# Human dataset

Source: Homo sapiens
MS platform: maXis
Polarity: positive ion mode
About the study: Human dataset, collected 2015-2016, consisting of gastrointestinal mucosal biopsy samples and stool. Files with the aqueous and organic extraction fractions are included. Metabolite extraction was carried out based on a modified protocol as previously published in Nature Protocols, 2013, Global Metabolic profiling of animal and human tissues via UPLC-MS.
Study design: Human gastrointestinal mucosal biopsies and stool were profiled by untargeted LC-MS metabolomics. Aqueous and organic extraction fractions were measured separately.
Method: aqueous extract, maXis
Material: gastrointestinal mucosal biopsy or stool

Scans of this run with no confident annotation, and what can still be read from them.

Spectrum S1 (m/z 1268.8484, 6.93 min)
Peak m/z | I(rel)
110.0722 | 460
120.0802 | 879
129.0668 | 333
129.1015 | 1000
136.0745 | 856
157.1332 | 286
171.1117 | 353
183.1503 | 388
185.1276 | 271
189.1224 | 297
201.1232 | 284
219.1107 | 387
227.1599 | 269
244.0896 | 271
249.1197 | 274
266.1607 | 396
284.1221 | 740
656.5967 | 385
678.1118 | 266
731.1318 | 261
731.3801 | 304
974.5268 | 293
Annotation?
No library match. No confident formula.

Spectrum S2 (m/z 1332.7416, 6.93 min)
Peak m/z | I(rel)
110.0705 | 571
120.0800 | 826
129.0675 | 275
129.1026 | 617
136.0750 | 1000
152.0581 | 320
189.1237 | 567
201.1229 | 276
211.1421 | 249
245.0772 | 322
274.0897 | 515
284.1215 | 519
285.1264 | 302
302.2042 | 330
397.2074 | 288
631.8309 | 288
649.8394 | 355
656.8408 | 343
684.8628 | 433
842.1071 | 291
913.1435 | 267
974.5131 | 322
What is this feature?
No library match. No confident formula. By mass alone: 110.0705 C5H8N3+.

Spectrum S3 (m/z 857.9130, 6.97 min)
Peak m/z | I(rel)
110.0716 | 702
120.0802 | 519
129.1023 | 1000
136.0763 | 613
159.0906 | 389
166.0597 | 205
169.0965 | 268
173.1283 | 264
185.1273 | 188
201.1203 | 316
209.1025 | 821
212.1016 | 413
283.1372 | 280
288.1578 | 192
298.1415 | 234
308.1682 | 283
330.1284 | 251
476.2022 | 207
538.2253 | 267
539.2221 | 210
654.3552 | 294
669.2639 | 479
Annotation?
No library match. No confident formula. By mass alone: 136.0763 C8H10NO+.

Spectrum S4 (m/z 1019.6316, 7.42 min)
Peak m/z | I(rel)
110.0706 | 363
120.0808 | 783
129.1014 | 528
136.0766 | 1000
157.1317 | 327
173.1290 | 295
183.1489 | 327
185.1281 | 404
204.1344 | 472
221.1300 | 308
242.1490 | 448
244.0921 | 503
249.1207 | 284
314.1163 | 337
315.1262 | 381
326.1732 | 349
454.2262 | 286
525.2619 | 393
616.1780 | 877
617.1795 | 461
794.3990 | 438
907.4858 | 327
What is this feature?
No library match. No confident formula. By mass alone: 136.0766 C8H10NO+, 110.0706 C5H8N3+.

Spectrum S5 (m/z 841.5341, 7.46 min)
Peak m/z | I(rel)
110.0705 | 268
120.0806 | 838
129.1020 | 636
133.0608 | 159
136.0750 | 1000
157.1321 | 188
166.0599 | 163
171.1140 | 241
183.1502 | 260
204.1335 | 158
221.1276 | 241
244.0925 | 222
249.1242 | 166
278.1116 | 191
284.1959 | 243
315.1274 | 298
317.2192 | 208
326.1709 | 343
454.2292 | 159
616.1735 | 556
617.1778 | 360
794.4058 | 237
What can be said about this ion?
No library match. No confident formula. By mass alone: 110.0705 C5H8N3+.

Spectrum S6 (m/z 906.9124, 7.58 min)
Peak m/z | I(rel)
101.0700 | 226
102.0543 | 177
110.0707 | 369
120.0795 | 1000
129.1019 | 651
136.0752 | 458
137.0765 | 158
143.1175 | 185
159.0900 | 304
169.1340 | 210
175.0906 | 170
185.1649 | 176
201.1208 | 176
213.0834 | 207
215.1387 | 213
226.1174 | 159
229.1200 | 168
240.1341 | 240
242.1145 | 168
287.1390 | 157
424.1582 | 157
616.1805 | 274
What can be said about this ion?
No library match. No confident formula. By mass alone: 169.1340 C9H17N2O+, 102.0543 C4H8NO2+, 101.0700 C4H9N2O+.

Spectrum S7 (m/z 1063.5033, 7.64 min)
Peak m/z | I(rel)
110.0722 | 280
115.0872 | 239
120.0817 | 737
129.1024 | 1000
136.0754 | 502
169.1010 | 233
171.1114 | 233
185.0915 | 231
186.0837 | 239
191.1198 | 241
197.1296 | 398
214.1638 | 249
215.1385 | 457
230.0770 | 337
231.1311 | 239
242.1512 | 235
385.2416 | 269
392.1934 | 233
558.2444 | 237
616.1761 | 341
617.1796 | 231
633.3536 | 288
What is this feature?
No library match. No confident formula. By mass alone: 169.1010 C13H13+, 115.0872 C5H11N2O+.

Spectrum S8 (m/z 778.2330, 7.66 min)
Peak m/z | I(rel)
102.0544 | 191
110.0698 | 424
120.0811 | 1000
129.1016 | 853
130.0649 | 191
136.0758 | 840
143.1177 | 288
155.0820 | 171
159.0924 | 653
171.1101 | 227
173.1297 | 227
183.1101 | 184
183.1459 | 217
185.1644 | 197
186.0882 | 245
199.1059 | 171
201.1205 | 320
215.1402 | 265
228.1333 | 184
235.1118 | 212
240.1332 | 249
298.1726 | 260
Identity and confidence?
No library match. No confident formula. By mass alone: 130.0649 C9H8N+, 102.0544 C4H8NO2+.

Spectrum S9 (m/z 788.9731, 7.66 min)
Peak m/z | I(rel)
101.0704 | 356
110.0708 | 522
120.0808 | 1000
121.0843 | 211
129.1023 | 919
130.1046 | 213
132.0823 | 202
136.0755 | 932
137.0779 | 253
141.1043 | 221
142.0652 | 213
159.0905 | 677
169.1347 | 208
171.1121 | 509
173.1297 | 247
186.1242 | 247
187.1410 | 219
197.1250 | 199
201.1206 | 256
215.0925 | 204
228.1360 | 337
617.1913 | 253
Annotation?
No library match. No confident formula. By mass alone: 142.0652 C10H8N+, 101.0704 C4H9N2O+.

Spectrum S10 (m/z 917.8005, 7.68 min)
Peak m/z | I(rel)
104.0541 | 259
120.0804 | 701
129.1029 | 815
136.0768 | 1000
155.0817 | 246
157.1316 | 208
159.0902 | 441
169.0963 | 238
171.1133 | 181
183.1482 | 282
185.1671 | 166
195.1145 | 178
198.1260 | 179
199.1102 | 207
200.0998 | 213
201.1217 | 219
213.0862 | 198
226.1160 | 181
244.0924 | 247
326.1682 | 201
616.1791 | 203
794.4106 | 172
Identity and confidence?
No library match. No confident formula.

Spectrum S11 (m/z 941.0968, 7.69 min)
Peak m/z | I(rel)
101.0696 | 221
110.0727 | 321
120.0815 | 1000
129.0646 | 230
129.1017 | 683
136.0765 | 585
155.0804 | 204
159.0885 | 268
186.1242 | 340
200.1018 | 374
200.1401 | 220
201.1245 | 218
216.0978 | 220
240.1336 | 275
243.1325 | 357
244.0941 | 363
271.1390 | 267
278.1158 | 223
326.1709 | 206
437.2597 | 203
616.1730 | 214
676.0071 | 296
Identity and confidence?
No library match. No confident formula. By mass alone: 136.0765 C8H10NO+.

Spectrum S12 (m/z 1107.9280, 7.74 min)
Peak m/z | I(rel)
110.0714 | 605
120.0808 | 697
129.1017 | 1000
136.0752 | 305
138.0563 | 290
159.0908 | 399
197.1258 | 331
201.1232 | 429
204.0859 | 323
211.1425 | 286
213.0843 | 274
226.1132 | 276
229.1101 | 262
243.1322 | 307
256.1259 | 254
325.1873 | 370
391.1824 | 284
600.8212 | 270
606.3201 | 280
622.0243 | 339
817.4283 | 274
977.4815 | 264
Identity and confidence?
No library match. No confident formula. By mass alone: 159.0908 C10H11N2+.

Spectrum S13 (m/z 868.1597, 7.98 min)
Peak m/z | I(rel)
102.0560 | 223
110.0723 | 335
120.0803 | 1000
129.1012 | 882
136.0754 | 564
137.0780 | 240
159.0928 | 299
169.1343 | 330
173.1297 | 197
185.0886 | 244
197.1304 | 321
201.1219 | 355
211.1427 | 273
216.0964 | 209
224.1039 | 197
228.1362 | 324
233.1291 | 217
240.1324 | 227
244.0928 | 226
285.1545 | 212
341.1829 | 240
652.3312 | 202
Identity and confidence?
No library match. No confident formula. By mass alone: 169.1343 C9H17N2O+.

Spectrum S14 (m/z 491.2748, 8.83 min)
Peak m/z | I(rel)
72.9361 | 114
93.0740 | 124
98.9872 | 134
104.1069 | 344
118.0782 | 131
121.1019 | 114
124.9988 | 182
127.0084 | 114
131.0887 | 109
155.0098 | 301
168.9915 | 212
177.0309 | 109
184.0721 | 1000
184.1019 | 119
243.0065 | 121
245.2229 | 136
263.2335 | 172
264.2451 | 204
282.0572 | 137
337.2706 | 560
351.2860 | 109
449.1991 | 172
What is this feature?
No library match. No confident formula. By mass alone: 121.1019 C9H13+, 104.1069 C5H14NO+.

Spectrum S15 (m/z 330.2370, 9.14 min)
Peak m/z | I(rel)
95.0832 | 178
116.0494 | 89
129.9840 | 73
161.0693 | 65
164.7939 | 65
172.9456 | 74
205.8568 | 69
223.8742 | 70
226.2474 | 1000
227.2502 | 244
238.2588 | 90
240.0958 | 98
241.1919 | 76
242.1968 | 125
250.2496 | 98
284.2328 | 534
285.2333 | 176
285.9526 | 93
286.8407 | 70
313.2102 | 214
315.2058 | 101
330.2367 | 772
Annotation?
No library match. No confident formula. Precursor loses NH3 to 313.2102, CH2O2 to 284.2328. By mass alone: 116.0494 C8H6N+.

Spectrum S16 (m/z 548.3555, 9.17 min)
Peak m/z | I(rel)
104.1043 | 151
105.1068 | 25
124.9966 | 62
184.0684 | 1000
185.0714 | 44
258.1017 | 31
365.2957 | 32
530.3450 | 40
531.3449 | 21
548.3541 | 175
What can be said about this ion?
Ion formula probably C26H54NNaO7P+. What was isolated is the M+2 isotope of that ion.

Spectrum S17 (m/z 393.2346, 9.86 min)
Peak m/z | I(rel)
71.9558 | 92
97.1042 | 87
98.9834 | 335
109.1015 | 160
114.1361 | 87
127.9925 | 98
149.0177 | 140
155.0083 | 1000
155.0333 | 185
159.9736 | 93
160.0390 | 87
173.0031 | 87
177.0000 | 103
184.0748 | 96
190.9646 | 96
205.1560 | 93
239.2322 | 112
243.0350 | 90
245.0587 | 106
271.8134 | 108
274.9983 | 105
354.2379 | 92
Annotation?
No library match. No confident formula. By mass alone: 109.1015 C8H13+.

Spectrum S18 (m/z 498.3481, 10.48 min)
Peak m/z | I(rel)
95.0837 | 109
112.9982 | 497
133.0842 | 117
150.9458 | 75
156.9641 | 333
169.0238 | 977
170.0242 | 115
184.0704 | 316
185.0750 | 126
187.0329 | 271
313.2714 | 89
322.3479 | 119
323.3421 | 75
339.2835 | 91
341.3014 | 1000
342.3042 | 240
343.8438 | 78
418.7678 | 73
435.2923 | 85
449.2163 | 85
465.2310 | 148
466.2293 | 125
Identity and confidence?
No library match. No confident formula. By mass alone: 169.0238 C6H5N2O4+.

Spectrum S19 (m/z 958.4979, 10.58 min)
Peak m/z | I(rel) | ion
169.0298 | 144 | 
277.9050 | 164 | 
324.9965 | 129 | 
333.9307 | 334 | 
334.9411 | 137 | 
339.2854 | 162 | 
341.3034 | 1000 | C21H41O3+
342.3074 | 191 | 
351.9408 | 623 | 
475.2725 | 127 | C20H43O12+
509.2159 | 217 | C29H33O8+
600.1879 | 128 | 
601.1998 | 164 | 
603.2007 | 169 | C22H37NO18+•
618.1982 | 157 | 
619.2068 | 191 | C23H39O19+
659.2186 | 154 | C29H39O17+
674.2322 | 193 | C29H40NO17+
677.2297 | 130 | C29H41O18+
941.4845 | 127 | 
943.4922 | 128 | 
958.5048 | 132 | C47H76NO19+ precursor
What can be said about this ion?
Ion formula probably C47H76NO19+. (p = 0.53)
